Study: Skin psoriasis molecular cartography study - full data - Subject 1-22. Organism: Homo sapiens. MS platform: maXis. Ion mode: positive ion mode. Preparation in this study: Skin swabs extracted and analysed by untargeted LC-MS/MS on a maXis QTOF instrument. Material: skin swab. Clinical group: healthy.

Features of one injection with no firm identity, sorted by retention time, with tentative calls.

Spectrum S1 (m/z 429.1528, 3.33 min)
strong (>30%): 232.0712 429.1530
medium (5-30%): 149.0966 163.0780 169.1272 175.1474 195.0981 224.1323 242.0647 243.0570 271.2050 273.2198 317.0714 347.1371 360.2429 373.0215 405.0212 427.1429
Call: Best ion formula, uncertain: C21H26NaO8+. A better scan would help confirm this. Some main peaks are unassigned, so the spectrum may be mixed.

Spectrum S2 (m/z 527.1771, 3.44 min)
strong (>30%): 181.0491 [C9H9O4+]
medium (5-30%): 182.0508 185.0804 [C9H13O4+] 199.0582 343.1005 [C15H19O9+]
weak (<5%): 325.0901 [C15H17O8+]
Call: [M+H]+ of C24H30O13; a weak lead is COc1cc(C(=O)OCC2OC(Oc3cc(OC)c(OC)c(OC)c3)C(O)C(O)C2O)cc(OC)c1O or something close to it. Confidence 0.52.
Candidates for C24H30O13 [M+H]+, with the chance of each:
  COc1cc(C(=O)OCC2OC(Oc3cc(OC)c(OC)c(OC)c3)C(O)C(O)C2O)cc(OC)c1O 0.12
  COc1cc(OC)c(OC2OC(COC(=O)c3cc(OC)c(O)c(OC)c3)C(O)C(O)C2O)c(OC)c1 (in silico) 0.04
  not listed 0.84

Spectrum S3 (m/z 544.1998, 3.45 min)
strong (>30%): 181.0486 [C9H9O4+] 343.1040 [C15H19O9+]
medium (5-30%): 133.0854 [C6H13O3+] 154.0644 [C11H8N+] 157.0750 182.0512 185.0934 193.9823 199.0574 200.0636 208.0650 248.9975 297.9294 316.1184 [C17H18NO5+] 325.0932 [C15H17O8+] 344.0994 [C14H18NO9+] 354.1098 381.2623
Call: Likely formula C24H30O13 ([M+NH4]+, ion C24H34NO13+). Confidence 0.80.
Candidates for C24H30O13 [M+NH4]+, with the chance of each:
  COc1cc(C(=O)OCC2OC(Oc3cc(OC)c(OC)c(OC)c3)C(O)C(O)C2O)cc(OC)c1O 0.33
  not listed 0.67

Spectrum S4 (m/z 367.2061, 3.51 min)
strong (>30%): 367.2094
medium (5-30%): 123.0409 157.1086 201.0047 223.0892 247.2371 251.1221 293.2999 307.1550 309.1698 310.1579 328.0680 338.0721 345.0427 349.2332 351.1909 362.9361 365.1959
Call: Best ion formula, uncertain: C18H32NaO6+. A better scan would help confirm this.

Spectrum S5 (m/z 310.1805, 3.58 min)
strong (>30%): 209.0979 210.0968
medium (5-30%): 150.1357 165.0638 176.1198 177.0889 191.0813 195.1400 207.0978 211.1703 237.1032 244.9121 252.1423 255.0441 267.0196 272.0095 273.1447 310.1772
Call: Best ion formula, uncertain: C20H24NO2+. A better scan would help confirm this. Some main peaks are unassigned, so the spectrum may be mixed.

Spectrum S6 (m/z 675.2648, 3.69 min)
strong (>30%): 151.0395 [C8H7O3+] 169.0490 [C8H9O4+] 313.0924 [C14H17O8+]
medium (5-30%): 149.0633 165.0528 177.0595 181.0506 [C9H9O4+] 224.2830 295.0848 314.1035 315.1156 [C25H15+] 343.1006 [C15H19O9+] 376.2793 392.2090 614.3508 631.2853 672.2664 673.3519
Call: Best ion formula, uncertain: C34H43O14+. Confidence 0.90.
Candidates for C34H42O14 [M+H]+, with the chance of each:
  COc1cc(CC(CO)C(CO)Cc2ccc(OC3OC(COC(=O)c4ccc(O)c(OC)c4)C(O)C(O)C3O)c(OC)c2)ccc1O 0.14
  not listed 0.86

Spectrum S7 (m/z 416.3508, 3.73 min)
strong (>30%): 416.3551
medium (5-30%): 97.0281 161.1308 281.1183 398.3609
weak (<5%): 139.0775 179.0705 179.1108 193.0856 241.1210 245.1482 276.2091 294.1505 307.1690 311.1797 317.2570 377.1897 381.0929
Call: Best ion formula, uncertain: C27H46NO2+.

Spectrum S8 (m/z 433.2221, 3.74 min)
strong (>30%): 307.1706 [C21H23O2+] 349.1783 [C23H25O3+]
medium (5-30%): 107.0499 [C7H7O+] 131.0488 [C9H7O+] 145.0653 [C10H9O+] 173.0952 [C12H13O+] 189.1250 245.1396 [C12H21O5+] 251.1543 253.1900 298.1839 308.1857 319.1741 [C15H27O7+] 363.1963 372.1837 375.2528 379.1887 [C24H27O4+] 380.1896
Call: Best ion formula, uncertain: C24H33O7+. Confidence 0.59.
Candidates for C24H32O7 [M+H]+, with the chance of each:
  CCOC(=O)OC1(C(=O)CO)CCC2C3CCC4=CC(=O)C=CC4(C)C3C(O)CC21C 0.21
  CCOC(=O)OCC(=O)C1(O)CCC2C3CCC4=CC(=O)C=CC4(C)C3C(O)CC21C 0.05
  not listed 0.74

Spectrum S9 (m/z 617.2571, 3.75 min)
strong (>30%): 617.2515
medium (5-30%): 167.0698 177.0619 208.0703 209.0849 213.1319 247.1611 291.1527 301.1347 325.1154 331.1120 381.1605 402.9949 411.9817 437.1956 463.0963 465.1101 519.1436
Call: Best ion formula, uncertain: C30H42NaO12+. A better scan would help confirm this.

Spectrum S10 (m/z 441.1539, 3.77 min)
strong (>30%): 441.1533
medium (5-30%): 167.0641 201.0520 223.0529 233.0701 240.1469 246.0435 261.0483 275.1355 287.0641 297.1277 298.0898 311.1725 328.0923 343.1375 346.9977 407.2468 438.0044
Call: Best ion formula, uncertain: C22H26NaO8+. A better scan would help confirm this.

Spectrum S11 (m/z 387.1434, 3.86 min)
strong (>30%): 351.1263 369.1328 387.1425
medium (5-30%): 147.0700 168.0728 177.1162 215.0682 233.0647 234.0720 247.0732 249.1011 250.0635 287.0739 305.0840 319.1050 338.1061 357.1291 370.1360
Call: Best ion formula, uncertain: C21H23O7+. A better scan would help confirm this.

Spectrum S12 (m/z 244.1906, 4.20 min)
strong (>30%): 226.1794 [C13H24NO2+]
medium (5-30%): 139.1064 142.0789 163.1491 [C12H19+] 173.1321 [C13H17+] 180.1728 181.1632 185.1508 209.1582 227.1793 244.1939
weak (<5%): 100.0735 235.0241
Call: Likely formula C13H25NO3 ([M+H]+, ion C13H26NO3+). A better scan would help confirm this. Confidence 0.91.
Candidates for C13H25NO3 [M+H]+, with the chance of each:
  N-Undecanoylglycine, CCCCCCCCCCC(=O)NCC(=O)O 0.33
  not listed 0.67

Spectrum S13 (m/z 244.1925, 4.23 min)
strong (>30%): 226.1799 [C13H24NO2+]
medium (5-30%): 75.0526 97.1004 [C7H13+] 99.0422 111.1148 149.1330 [C11H17+] 163.1456 164.1532 176.0950 181.1601 198.1846 [C12H24NO+] 212.9950 215.0268 227.1870
Call: Composition C13H26NO3+; not identified further. A better scan would help confirm this. Confidence 0.92.

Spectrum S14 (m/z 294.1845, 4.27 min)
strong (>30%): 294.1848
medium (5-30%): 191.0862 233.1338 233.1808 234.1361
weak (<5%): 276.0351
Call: Best ion formula, uncertain: C20H24NO+.

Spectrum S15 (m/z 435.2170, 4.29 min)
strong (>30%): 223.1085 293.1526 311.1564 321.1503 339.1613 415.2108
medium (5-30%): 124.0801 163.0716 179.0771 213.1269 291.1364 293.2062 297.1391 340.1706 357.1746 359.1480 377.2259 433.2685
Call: [M+H]+ of C24H31FO6; probably Triamcinolone acetonide, CC1(C)OC2CC3C4CCC5=CC(=O)C=CC5(C)C4(F)C(O)CC3(C)C2(C(=O)CO)O1 or a near isomer.
